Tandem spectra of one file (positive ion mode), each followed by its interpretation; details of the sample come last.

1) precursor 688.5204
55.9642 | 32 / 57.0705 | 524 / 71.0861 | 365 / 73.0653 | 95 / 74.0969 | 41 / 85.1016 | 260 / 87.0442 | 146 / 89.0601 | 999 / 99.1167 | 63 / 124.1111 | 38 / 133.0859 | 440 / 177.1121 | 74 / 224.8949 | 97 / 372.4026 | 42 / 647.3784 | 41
Tentatively CCCCCCCCCCCCOCCOCCOCCOCCOCCOCCOCCOCCOCCOCCOCCO or a related isomer (C34H70O12, [M+NH4]+). Likely class: Organooxygen compounds. (p = 0.57). Elutes at 5.8 min.
Structure candidates for C34H70O12 [M+NH4]+, most likely first: 57% CCCCCCCCCCCCOCCOCCOCCOCCOCCOCCOCCOCCOCCOCCOCCO; 43% something else
Fragment ions: 57.0705 C4H9+; 71.0861 C5H11+; 73.0653 C4H9O+; 85.1016 C6H13+; 87.0442 C4H7O2+; 89.0601 C4H9O2+; 99.1167 C7H15+; 133.0859 C6H13O3+; 177.1121 C8H17O4+

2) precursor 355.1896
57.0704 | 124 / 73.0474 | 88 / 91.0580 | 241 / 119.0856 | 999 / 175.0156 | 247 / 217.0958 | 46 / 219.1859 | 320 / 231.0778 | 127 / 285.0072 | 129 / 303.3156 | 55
Tentative composition C22H27O4+. The call may need more than this one scan. (p = 0.64). Elutes at 5.8 min.
Fragment ions: 57.0704 C4H9+; 119.0856 C9H11+

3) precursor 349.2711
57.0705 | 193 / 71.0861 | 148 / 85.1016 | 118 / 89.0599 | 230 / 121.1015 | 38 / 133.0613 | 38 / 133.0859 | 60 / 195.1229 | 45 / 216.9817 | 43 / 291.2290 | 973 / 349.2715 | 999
Tentative composition C20H38NaO3+. (p = 0.60). Elutes at 5.7 min.
Fragment ions: 57.0705 C4H9+; 71.0861 C5H11+; 85.1016 C6H13+; 291.2290 C17H32NaO2+ (C3H6O lost); 349.2715 precursor

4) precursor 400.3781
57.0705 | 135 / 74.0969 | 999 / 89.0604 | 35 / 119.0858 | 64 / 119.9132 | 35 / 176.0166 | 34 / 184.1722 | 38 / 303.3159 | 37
Tentative composition C24H50NO3+. (p = 0.72). Elutes at 5.7 min.
Fragment ions: 57.0705 C4H9+; 74.0969 C4H12N+; 119.0858 C9H11+

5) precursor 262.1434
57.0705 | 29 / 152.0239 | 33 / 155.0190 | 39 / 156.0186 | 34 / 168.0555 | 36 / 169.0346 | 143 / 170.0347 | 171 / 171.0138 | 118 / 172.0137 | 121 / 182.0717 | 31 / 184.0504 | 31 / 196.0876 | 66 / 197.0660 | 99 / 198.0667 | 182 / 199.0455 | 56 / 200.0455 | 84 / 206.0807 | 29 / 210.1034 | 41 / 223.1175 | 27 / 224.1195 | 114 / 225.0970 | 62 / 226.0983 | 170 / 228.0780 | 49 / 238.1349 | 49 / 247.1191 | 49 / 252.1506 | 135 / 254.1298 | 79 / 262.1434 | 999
Ion formula C15H20NO3+; adduct and structure open. This ion alone may not settle the call. Elutes at 5.8 min.

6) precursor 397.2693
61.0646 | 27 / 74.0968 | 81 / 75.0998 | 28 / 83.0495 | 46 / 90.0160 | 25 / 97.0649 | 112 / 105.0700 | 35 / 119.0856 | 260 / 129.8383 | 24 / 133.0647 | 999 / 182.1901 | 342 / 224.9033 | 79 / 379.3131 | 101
Ranked ion formulas (unconfirmed): C21H37N2O5+, score 0.90. If right, neutral C21H36N2O5, [M+H]+. Under C21H37N2O5+: assigned ions: 182.1901 C12H24N+, 133.0647 C9H9O+, 119.0856 C9H11+, 97.0649 C6H9O+, 83.0495 C5H7O+, 74.0968 C4H12N+. Elutes at 5.7 min.

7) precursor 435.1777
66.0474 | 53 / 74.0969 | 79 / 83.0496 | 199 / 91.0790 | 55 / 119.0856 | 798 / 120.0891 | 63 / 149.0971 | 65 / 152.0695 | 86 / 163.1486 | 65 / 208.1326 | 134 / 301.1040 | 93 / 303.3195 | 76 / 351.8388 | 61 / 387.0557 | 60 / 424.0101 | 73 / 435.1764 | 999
Tentative composition C24H28NaO6+. This scan alone may not settle the call. (p = 0.69). Elutes at 5.7 min.
Fragment ions: 83.0496 C5H7O+; 119.0856 C9H11+; 149.0971 C10H13O+; 163.1486 C12H19+; 301.1040 C15H18NaO5+; 435.1764 precursor

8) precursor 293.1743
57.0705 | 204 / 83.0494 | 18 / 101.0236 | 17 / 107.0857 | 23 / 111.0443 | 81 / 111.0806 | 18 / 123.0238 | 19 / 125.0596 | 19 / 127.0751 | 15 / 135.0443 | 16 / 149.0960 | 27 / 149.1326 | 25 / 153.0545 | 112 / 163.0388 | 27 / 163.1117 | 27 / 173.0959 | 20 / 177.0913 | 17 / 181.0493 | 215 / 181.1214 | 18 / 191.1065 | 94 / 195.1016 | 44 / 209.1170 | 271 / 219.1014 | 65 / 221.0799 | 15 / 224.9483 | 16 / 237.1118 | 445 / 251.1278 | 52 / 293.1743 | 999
C17H25O4+; most likely C17H24O4 as [M+H]+. No structure assigned. (p = 0.81). Elutes at 5.7 min.
Fragment ions: 57.0705 C4H9+; 83.0494 C5H7O+; 107.0857 C8H11+; 111.0443 C6H7O2+; 125.0596 C7H9O2+; 149.0960 C10H13O+; 149.1326 C11H17+; 153.0545 C8H9O3+; 163.0388 C9H7O3+; 163.1117 C11H15O+; 173.0959 C12H13O+; 181.0493 C9H9O4+; 191.1065 C12H15O2+; 195.1016 C11H15O3+ (C6H10O lost); 209.1170 C12H17O3+ (C5H8O lost); 219.1014 C13H15O3+ (C4H10O lost); 237.1118 C13H17O4+ (C4H8 lost); 251.1278 C14H19O4+ (C3H6 lost); 293.1743 precursor

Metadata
Species: Bacillus subtilis
Acquired on: Q Exactive HF
Preparation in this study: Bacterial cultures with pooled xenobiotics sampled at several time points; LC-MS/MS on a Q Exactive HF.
Sample: time: time point 0; method: Q Exactive HF
Data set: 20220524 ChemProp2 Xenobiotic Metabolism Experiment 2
